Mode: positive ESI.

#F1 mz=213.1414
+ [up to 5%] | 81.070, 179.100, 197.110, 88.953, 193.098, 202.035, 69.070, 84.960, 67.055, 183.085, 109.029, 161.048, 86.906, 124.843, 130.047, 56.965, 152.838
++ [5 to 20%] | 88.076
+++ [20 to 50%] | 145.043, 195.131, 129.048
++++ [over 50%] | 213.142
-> Mass differences fit H2O to 195.131. By mass alone: 81.070 C6H9+, 69.070 C5H9+, 67.055 C5H7+. No formula scored well. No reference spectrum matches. tR 3.6 min.

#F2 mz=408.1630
+ [up to 5%] | 273.185, 107.049
++ [5 to 20%] | 373.129 [C20H21O7+ (loss of H2O + NH3)], 281.081 [C17H13O4+], 356.121, 105.033 [C7H5O+], 170.060 [C11H8NO+], 314.110, 353.249, 271.094
+++ [20 to 50%] | 313.106 [C18H17O5+ (loss of C2H9NO3)]
++++ [over 50%] | 355.118 [C20H19O6+ (loss of 2 H2O + NH3)]
-> Ion C20H26NO8+, likely [M+NH4]+ of C20H22O8; structure open. Estimated probability 0.72. tR 3.6 min.
Candidates for C20H22O8 [M+NH4]+, with the chance of each: COc1cc(CCC(=O)O)cc(-c2cc(CCC(=O)O)cc(OC)c2O)c1O, p=0.43; COc1ccc(-c2c(C(=O)O)cc(OC)c(OC)c2OC)c(CCC(=O)O)c1, p=0.05; not listed, p=0.52

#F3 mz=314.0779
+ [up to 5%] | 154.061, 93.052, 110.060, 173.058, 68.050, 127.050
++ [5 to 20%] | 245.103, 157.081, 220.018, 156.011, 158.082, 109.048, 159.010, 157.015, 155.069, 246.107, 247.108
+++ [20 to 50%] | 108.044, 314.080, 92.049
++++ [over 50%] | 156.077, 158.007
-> By mass alone: 158.082 C7H12NO3+, 156.077 C6H10N3O2+, 108.044 C6H6NO+, 92.049 C6H6N+. No formula scored well. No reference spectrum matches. tR 3.6 min.

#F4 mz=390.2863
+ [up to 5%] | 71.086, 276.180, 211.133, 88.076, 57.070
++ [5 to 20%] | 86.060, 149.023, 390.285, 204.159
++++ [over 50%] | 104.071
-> By mass alone: 104.071 C4H10NO2+, 86.060 C4H8NO+. Formula candidates: C20H40NO6+ (100% of fragment height). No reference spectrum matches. tR 3.7 min.

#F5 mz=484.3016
+ [up to 5%] | 193.123 [C12H17O2+], 158.117 [C8H16NO2+], 130.039 [C7H4N3+], 89.059, 133.086, 438.296 [C23H40N3O5+ (loss of CH2O2)], 81.034 [C5H5O+], 107.086 [C8H11+], 81.070 [C6H9+], 119.085 [C9H11+], 70.065 [C4H8N+], 211.132 [C12H19O3+], 416.000, 171.791, 157.101, 116.071
++ [5 to 20%] | 140.068
+++ [20 to 50%] | 110.071 [C5H8N3+], 156.077 [C6H10N3O2+]
++++ [over 50%] | 484.302 [C24H42N3O7+ precursor]
-> Ion C24H42N3O7+, likely [M+H]+ of C24H41N3O7; structure open. Likely class: Carboxylic acids and derivatives. Estimated probability 0.78. tR 3.7 min.
Candidates for C24H41N3O7 [M+H]+, with the chance of each: CC(CCCCCCCCCC(=O)NC(Cc1cnc[nH]1)C(=O)O)OC1OC(C)C(O)CC1O (in silico), p=0.11; not listed, p=0.89

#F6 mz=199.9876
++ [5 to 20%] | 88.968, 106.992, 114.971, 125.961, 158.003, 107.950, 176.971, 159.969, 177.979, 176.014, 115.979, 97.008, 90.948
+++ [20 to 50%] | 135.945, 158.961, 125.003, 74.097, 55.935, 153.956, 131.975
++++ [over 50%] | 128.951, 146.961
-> Likely inorganic or metal-containing ion. Estimated probability 0.80. tR 3.7 min.

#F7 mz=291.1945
++ [5 to 20%] | 119.086 [C9H11+], 157.101 [C12H13+], 147.117 [C11H15+], 121.064 [C8H9O+], 69.070 [C5H9+], 149.096 [C10H13O+], 131.085 [C10H11+], 105.070 [C8H9+], 55.055 [C4H7+]
+++ [20 to 50%] | 273.183, 140.068, 222.150, 81.070 [C6H9+], 93.070 [C7H9+], 145.102 [C11H13+], 109.065 [C7H9O+], 95.085 [C7H11+]
++++ [over 50%] | 204.139, 291.196 [C18H27O3+ precursor]
-> Composition C18H27O3+; not identified further. Estimated probability 0.99. tR 3.7 min.

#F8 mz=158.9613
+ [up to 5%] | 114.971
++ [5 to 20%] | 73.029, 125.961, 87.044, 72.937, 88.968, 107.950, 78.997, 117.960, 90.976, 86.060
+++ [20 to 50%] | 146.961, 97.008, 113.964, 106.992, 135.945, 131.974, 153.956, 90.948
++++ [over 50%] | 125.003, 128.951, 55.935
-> Likely inorganic or metal-containing ion. Estimated probability 0.80. tR 3.8 min.

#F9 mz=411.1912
+ [up to 5%] | 178.058, 72.081, 89.107
++ [5 to 20%] | 265.155 [C14H21N2O3+], 218.118 [C13H16NO2+]
+++ [20 to 50%] | 147.044 [C9H7O2+ coumaroyl acylium], 235.144 [C13H19N2O2+], 145.028 [C9H5O2+]
++++ [over 50%] | 177.055 [C10H9O3+ feruloyl acylium]
-> [M+H]+ of C23H26N2O5, probably COc1cc(C=CC(=O)NCCCCNC(=O)C=Cc2ccc(O)cc2)ccc1O. Likely class: Cinnamic acids and derivatives. Estimated probability 0.73. tR 3.8 min.
Candidates for C23H26N2O5 [M+H]+, with the chance of each: COc1cc(C=CC(=O)NCCCCNC(=O)C=Cc2ccc(O)cc2)ccc1O, p=0.73; Coumaroyl feruloylputrescine, COc1cc(C=CC(=O)N(CCCCN)C(=O)C=Cc2ccc(O)cc2)ccc1O, p=0.04; not listed, p=0.23

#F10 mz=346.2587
+ [up to 5%] | 211.132, 109.101 [C8H13+], 155.106, 232.153, 196.133, 99.080, 142.123, 139.112, 293.211
++ [5 to 20%] | 346.259 [C18H36NO5+ precursor], 173.118 [C9H17O3+], 160.133 [C8H18NO2+]
++++ [over 50%] | 60.045
-> Composition C18H36NO5+; not identified further. A better scan would help confirm this. Estimated probability 0.94. tR 3.8 min.

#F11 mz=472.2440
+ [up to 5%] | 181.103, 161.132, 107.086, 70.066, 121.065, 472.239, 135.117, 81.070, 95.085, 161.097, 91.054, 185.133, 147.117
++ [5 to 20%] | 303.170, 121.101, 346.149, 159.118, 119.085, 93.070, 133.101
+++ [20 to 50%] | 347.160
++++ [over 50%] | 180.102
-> By mass alone: 159.118 C12H15+, 133.101 C10H13+, 121.101 C9H13+, 119.085 C9H11+, 93.070 C7H9+. Formula candidates: C25H34N3O6+ (88% of fragment height). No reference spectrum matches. tR 3.8 min.

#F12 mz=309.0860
+ [up to 5%] | 206.084, 282.094, 235.087
++ [5 to 20%] | 264.084
+++ [20 to 50%] | 281.091 [C16H13N2O3+ (loss of CO)]
++++ [over 50%] | 263.081 [C16H11N2O2+ (loss of CH2O2)], 309.086 [C17H13N2O4+ precursor]
-> [M+H]+ of C17H12N2O4, probably Flazin, O=C(O)c1cc2c([nH]c3ccccc32)c(-c2ccc(CO)o2)n1. Estimated probability 0.75. tR 3.8 min.
Candidates for C17H12N2O4 [M+H]+, with the chance of each: Flazin, O=C(O)c1cc2c([nH]c3ccccc32)c(-c2ccc(CO)o2)n1, p=0.75; not listed, p=0.25

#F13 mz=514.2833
++ [5 to 20%] | 197.132 [C15H17+], 199.147, 225.163 [C17H21+], 140.069, 235.148 [C18H19+], 253.159 [C18H21O+], 145.101 [C11H13+], 336.240, 208.064 [C7H14NO4S+], 159.116 [C12H15+], 121.101 [C9H13+]
+++ [20 to 50%] | 353.247 [C24H33O2+], 496.275, 317.228 [C21H33S+], 460.251 [C26H38NO4S+ (loss of 3 H2O)], 227.143 [C16H19O+], 243.138 [C16H19O2+], 307.241 [C23H31+], 209.132 [C16H17+]
++++ [over 50%] | 335.236 [C24H31O+], 126.022 [C2H8NO3S+], 478.262 [C26H40NO5S+ (loss of 2 H2O)]
-> [M+H]+ of C26H43NO7S; best candidate, uncertain: 7-oxo-taurodeoxycholate, CC(CCC(=O)NCCS(=O)(=O)O)C1CCC2C3C(=O)CC4CC(O)CCC4(C)C3CC(O)C12C. Likely class: Steroids and steroid derivatives. Estimated probability 0.52. tR 3.9 min.
Candidates for C26H43NO7S [M+H]+, with the chance of each: 7-oxo-taurodeoxycholate, CC(CCC(=O)NCCS(=O)(=O)O)C1CCC2C3C(=O)CC4CC(O)CCC4(C)C3CC(O)C12C, p=0.52; not listed, p=0.48

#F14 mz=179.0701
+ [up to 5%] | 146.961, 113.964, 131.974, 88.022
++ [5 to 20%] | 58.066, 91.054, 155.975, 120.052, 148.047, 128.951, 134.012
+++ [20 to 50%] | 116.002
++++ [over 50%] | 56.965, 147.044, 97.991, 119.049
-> Composition C10H11O3+; not identified further. tR 3.9 min.

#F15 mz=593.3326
+ [up to 5%] | 271.143, 164.071
++ [5 to 20%] | 593.333 [C33H45N4O6+ precursor], 345.175, 468.248 [C26H34N3O5+], 469.255, 285.159 [C17H21N2O2+]
+++ [20 to 50%] | 343.165 [C19H23N2O4+]
++++ [over 50%] | 344.172 [C19H24N2O4+•]
-> Ion C33H45N4O6+, likely [M+H]+ of C33H44N4O6; structure open. Likely class: Tetrapyrroles and derivatives. Estimated probability 0.74. tR 3.9 min.
Candidates for C33H44N4O6 [M+H]+, with the chance of each: CCC1=C(C)C(Cc2[nH]c(C=C3N=C(CC4NC(=O)C(C)C4CC)C(C)=C3CCC(=O)O)c(CCC(=O)O)c2C)NC1=O (in silico), p=0.16; not listed, p=0.84

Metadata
Organism: Mus musculus
Instrument: Q Exactive
Preparation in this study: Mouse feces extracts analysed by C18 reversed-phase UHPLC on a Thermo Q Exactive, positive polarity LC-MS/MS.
Sample metadata: medium: normal chow diet; genotype: Fpr1 knockout; material: feces
Title: SEED - Fpr1
